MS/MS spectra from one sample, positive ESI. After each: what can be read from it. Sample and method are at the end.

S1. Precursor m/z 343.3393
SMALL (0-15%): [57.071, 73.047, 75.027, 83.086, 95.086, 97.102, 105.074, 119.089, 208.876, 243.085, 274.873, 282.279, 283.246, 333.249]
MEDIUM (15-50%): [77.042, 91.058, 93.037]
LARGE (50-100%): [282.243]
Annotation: By mass alone: 97.102 C7H13+, 95.086 C7H11+, 83.086 C6H11+. Formula: undetermined. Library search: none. It comes off at 42.1 min.

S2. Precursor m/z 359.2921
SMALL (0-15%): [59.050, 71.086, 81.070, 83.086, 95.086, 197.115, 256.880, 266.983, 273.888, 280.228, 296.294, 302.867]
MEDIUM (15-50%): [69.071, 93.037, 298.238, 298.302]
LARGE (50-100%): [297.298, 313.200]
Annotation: Composition C22H40NaO2+; not identified further. This ion alone may not settle the call. It comes off at 42.1 min.

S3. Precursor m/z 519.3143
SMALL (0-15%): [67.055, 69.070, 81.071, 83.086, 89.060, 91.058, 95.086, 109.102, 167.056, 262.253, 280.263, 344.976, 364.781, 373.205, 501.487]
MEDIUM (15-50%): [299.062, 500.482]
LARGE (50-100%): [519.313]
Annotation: Likely siloxane background ion. A better scan would help confirm this. It comes off at 42.1 min.

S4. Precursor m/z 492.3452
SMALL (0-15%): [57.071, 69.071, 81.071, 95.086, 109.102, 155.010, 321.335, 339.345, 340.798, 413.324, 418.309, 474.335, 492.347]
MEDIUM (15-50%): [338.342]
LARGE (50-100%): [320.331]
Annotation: Probably LPE O-20:2, C25H50NO6P, as [M+H]+. It comes off at 42.1 min.
Peak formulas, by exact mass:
m/z 492.347 precursor
m/z 474.335 C25H49NO5P+ (loss of H2O)
m/z 418.309 C22H45NO4P+ (loss of C3H6O2)
m/z 338.342 C22H44NO+
m/z 320.331 C22H42N+
m/z 155.010 C3H8O5P+
m/z 95.086 C7H11+
m/z 81.071 C6H9+

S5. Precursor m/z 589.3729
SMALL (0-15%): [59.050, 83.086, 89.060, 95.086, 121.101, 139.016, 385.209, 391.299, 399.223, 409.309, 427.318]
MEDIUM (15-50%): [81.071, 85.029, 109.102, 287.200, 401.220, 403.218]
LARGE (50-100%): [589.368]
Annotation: By mass alone: 109.102 C8H13+, 95.086 C7H11+, 89.060 C4H9O2+, 85.029 C4H5O2+, 83.086 C6H11+, 81.071 C6H9+, 59.050 C3H7O+. Formula: undetermined. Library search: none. It comes off at 42.1 min.

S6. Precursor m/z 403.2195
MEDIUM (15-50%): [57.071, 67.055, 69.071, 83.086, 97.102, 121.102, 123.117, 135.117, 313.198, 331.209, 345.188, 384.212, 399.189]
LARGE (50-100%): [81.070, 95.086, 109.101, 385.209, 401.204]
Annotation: Losses from the precursor: H2O to 385.209. By mass alone: 135.117 C10H15+, 123.117 C9H15+, 121.102 C9H13+, 109.101 C8H13+, 97.102 C7H13+, 95.086 C7H11+, 83.086 C6H11+, 81.070 C6H9+, 69.071 C5H9+, 67.055 C5H7+, 57.071 C4H9+. Formula: undetermined. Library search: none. It comes off at 42.1 min.

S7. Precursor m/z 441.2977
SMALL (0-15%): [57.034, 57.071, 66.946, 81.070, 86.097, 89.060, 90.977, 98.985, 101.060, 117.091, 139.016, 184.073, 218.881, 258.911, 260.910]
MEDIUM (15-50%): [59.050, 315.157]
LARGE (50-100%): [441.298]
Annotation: By mass alone: 117.091 C6H13O2+, 101.060 C5H9O2+, 89.060 C4H9O2+, 86.097 C5H12N+, 81.070 C6H9+, 57.071 C4H9+, 57.034 C3H5O+. Formula: undetermined. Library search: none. It comes off at 42.1 min.

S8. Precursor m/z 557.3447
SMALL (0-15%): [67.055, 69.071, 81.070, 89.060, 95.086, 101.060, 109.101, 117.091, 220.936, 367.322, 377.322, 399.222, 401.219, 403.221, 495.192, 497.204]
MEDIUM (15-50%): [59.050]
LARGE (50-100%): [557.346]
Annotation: By mass alone: 117.091 C6H13O2+, 109.101 C8H13+, 101.060 C5H9O2+, 95.086 C7H11+, 89.060 C4H9O2+, 81.070 C6H9+, 67.055 C5H7+. Formula: undetermined. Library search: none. It comes off at 42.1 min.

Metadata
Organism: Bathymodiolus azoricus
Instrument: Q Exactive
Preparation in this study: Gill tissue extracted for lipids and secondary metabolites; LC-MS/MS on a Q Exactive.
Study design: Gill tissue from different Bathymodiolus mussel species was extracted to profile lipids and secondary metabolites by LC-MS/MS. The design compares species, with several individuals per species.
Sample metadata: material: gill tissue
Project: Bathymodiolus comp
